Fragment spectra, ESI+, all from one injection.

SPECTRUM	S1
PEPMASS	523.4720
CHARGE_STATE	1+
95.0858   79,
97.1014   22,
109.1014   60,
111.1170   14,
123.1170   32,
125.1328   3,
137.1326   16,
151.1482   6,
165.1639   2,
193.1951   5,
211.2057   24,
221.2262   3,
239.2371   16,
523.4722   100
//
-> Ion formula probably C33H63O4+. Observed at 38.8 min.
Assigned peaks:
  523.4722 C33H63O4+ precursor
  239.2371 C16H31O+
  221.2262 C16H29+
  211.2057 C14H27O+
  193.1951 C14H25+
  151.1482 C11H19+
  137.1326 C10H17+
  123.1170 C9H15+
  111.1170 C8H15+
  109.1014 C8H13+
  97.1014 C7H13+
  95.0858 C7H11+

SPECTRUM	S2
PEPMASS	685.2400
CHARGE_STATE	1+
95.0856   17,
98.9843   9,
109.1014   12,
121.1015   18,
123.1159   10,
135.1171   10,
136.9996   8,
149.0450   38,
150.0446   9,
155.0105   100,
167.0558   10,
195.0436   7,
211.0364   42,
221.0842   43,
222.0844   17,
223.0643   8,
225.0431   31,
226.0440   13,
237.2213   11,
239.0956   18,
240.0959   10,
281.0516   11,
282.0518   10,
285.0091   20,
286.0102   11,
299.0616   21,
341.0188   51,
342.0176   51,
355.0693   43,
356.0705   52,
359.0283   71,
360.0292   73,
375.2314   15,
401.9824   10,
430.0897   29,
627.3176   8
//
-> Fragments with one fitting formula: 135.1171 C10H15+, 121.1015 C9H13+, 109.1014 C8H13+, 95.0856 C7H11+. Observed at 38.9 min.

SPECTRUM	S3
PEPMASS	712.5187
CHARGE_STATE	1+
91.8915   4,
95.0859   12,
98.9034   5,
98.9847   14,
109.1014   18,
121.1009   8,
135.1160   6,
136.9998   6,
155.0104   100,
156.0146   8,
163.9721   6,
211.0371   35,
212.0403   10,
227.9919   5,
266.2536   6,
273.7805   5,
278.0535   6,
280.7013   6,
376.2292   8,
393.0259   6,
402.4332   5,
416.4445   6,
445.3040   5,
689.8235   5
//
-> Fragments with one fitting formula: 121.1009 C9H13+, 109.1014 C8H13+, 95.0859 C7H11+. Observed at 39.0 min.

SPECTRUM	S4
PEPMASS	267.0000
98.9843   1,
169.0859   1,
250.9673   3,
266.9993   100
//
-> Reads as inorganic or metal-containing ion. A better scan would help confirm this. Confidence 0.77. Observed at 39.1 min.

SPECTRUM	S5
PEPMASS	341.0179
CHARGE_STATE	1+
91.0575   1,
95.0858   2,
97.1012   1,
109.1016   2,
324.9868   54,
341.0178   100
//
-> Candidate ion formulas, none certain: C14H14ClN2O2S2+, score 0.20. Observed at 39.2 min.

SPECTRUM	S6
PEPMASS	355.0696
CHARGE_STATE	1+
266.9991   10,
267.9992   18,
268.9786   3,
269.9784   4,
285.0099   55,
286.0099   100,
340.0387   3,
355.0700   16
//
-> Reads as siloxane background ion. A better scan would help confirm this. Confidence 0.93. Observed at 39.3 min.

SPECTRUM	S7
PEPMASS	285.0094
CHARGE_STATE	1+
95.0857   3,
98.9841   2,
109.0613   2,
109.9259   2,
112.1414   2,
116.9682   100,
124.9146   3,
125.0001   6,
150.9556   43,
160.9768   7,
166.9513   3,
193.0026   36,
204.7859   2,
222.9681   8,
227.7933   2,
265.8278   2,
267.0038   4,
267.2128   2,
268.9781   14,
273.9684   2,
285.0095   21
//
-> Reads as inorganic or metal-containing ion. Confidence 0.80. Observed at 39.4 min.

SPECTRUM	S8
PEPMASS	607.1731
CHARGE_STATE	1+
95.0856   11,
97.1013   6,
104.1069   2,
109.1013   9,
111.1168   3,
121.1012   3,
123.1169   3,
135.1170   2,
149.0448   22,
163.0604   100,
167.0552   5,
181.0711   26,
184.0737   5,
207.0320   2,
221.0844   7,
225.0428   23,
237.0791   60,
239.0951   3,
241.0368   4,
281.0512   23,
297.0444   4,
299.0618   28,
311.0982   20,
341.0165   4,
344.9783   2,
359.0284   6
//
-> Fragments with one fitting formula: 109.1013 C8H13+, 97.1013 C7H13+, 95.0856 C7H11+. Observed at 39.5 min.

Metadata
Sample origin: Mus musculus
Instrument: LTQ Orbitrap Velos
Sample: material: lung; method: lipidomics LC-MS/MS positive mode, LTQ Orbitrap Velos; time: 7 days
Study: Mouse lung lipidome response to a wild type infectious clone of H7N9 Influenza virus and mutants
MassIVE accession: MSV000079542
